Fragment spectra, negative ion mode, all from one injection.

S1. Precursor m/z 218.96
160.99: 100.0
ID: Tentative composition C8H5Cl2O3-. A better scan would help confirm this. Retention 1696 s. Collision energy 35.

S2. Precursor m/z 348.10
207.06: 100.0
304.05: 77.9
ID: Tentatively Ampicillin, CC1(C)SC2C(NC(=O)C(N)c3ccccc3)C(=O)N2C1C(=O)O or a related isomer (C16H19N3O4S, [M-H]-). A better scan would help confirm this. Retention 1703 s. Collision energy 35.
Possible structures for C16H19N3O4S [M-H]- (probability): Ampicillin, CC1(C)SC2C(NC(=O)C(N)c3ccccc3)C(=O)N2C1C(=O)O: 68%; Penicillin T, CC1(C)SC2C(NC(=O)Cc3ccc(N)cc3)C(=O)N2C1C(=O)O: 3%; none of these: 29%

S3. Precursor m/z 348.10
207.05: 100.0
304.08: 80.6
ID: Tentatively Ampicillin, CC1(C)SC2C(NC(=O)C(N)c3ccccc3)C(=O)N2C1C(=O)O or a related isomer (C16H19N3O4S, [M-H]-). A better scan would help confirm this. Retention 1705 s. Collision energy 35.
Possible structures for C16H19N3O4S [M-H]- (probability): Ampicillin, CC1(C)SC2C(NC(=O)C(N)c3ccccc3)C(=O)N2C1C(=O)O: 56%; CC1(C)SC2CN(NC(=O)Cc3ccccc3)C(=O)N2C1C(=O)O: 6%; Penicillin T, CC1(C)SC2C(NC(=O)Cc3ccc(N)cc3)C(=O)N2C1C(=O)O: 6%; cephradine, CC1=C(C(=O)O)N2C(=O)C(NC(=O)C(N)C3=CCC=CC3)C2SC1: 4%; none of these: 28%

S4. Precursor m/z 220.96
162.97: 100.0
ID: Tentative composition C8H5Cl2O3-. The selected precursor is its M+2 isotope peak. Retention 1698 s. Collision energy 35.

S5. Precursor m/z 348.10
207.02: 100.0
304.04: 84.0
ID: Tentatively Ampicillin, CC1(C)SC2C(NC(=O)C(N)c3ccccc3)C(=O)N2C1C(=O)O or a related isomer (C16H19N3O4S, [M-H]-). A better scan would help confirm this. Retention 1701 s. Collision energy 35.
Possible structures for C16H19N3O4S [M-H]- (probability): Ampicillin, CC1(C)SC2C(NC(=O)C(N)c3ccccc3)C(=O)N2C1C(=O)O: 68%; Penicillin T, CC1(C)SC2C(NC(=O)Cc3ccc(N)cc3)C(=O)N2C1C(=O)O: 3%; none of these: 29%

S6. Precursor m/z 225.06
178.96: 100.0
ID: Tentative composition C7H13O8-. Retention 1703 s. Collision energy 35.

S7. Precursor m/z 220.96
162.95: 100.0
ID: The ion is C8H5Cl2O3-. The selected precursor is its M+2 isotope peak. Retention 1697 s. Collision energy 35.

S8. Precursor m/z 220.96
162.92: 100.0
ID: The ion is C8H5Cl2O3-. The selected precursor is its M+2 isotope peak. Retention 1704 s. Collision energy 35.

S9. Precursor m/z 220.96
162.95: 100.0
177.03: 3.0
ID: The ion is C8H5Cl2O3-. The selected precursor is its M+2 isotope peak. Retention 1695 s. Collision energy 35.

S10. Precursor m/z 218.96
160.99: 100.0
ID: The ion is C8H5Cl2O3-. A better scan would help confirm this. Retention 1700 s. Collision energy 35.

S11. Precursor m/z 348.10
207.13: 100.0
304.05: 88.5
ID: Tentative composition C16H18N3O4S-. A better scan would help confirm this. Retention 1694 s. Collision energy 35.

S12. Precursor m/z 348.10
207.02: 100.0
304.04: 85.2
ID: Tentative composition C16H18N3O4S-. A better scan would help confirm this. Retention 1698 s. Collision energy 35.

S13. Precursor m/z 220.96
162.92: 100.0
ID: Tentative composition C8H5Cl2O3-. The selected precursor is its M+2 isotope peak. Retention 1700 s. Collision energy 35.

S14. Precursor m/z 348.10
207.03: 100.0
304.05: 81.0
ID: Tentatively Ampicillin, CC1(C)SC2C(NC(=O)C(N)c3ccccc3)C(=O)N2C1C(=O)O or a related isomer (C16H19N3O4S, [M-H]-). A better scan would help confirm this. Retention 1700 s. Collision energy 35.
Possible structures for C16H19N3O4S [M-H]- (probability): Ampicillin, CC1(C)SC2C(NC(=O)C(N)c3ccccc3)C(=O)N2C1C(=O)O: 68%; Penicillin T, CC1(C)SC2C(NC(=O)Cc3ccc(N)cc3)C(=O)N2C1C(=O)O: 3%; none of these: 29%

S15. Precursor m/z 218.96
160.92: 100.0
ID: Tentative composition C8H5Cl2O3-. A better scan would help confirm this. Retention 1698 s. Collision energy 35.

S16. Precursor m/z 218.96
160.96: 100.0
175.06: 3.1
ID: The ion is C8H5Cl2O3-. A better scan would help confirm this. Retention 1702 s. Collision energy 35.

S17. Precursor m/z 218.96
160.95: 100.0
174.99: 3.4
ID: The ion is C8H5Cl2O3-. A better scan would help confirm this. Retention 1703 s. Collision energy 35.

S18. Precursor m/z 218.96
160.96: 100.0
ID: Tentative composition C8H5Cl2O3-. Retention 1695 s. Collision energy 35.

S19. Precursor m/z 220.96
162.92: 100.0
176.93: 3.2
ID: The ion is C8H5Cl2O3-. The selected precursor is its M+2 isotope peak. Retention 1702 s. Collision energy 35.

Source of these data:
Listed for the study as a whole: Jatropha curcas, blank sample
Acquired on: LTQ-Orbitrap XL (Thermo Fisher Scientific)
Sample metadata: organism: Jatropha curcas; isolate: KDRI2022_SE15_JC0002; tissue: fruit; dev stage: stage 2
Study: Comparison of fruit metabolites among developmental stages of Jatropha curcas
